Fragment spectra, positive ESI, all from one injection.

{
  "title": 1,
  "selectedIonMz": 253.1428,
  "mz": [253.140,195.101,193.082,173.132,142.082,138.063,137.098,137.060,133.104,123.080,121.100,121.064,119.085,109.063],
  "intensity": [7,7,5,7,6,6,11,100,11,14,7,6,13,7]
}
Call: Ion formula probably C14H21O4+. This spectrum alone may not be enough to confirm it. tR 4.8 min.
Fragment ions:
119.085 = C9H11+ (loss of C5H10O4)
173.132 = C13H17+ (loss of CH4O4)

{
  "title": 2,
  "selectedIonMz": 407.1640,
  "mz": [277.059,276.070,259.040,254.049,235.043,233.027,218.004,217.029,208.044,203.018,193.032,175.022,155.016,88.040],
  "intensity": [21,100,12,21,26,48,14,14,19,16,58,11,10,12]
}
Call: C20H27N2O5S+; most likely C20H26N2O5S as [M+H]+. No structure assigned. tR 4.5 min.
Fragment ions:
88.040 = C3H6NO2+
155.016 = C7H7O2S+
175.022 = C10H7OS+
193.032 = C10H9O2S+
203.018 = C11H7O2S+
208.044 = C10H10NO2S+ (loss of C10H17NO3)
218.004 = C11H6O3S+•
233.027 = C12H9O3S+ (loss of C8H18N2O2)
235.043 = C12H11O3S+ (loss of C8H16N2O2)
254.049 = C11H12NO4S+ (loss of C9H15NO)
259.040 = C9H11N2O5S+ (loss of C11H16)
276.070 = C14H14NO3S+ (loss of C6H13NO2)

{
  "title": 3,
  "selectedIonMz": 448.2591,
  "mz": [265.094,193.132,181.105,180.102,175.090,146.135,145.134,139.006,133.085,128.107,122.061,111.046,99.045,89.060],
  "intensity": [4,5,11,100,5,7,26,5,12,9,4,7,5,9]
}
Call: By mass alone: 145.134 C7H17N2O+, 89.060 C4H9O2+. tR 4.3 min.

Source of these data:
Study organism: Homo sapiens
Instrument: maXis
Preparation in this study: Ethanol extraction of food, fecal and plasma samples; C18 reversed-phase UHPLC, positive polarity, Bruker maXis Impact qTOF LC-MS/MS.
Extract: ethanol
Method: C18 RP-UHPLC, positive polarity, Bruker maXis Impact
Study: CIAO C18-LC-MS/MS Positive Polarity
Accession: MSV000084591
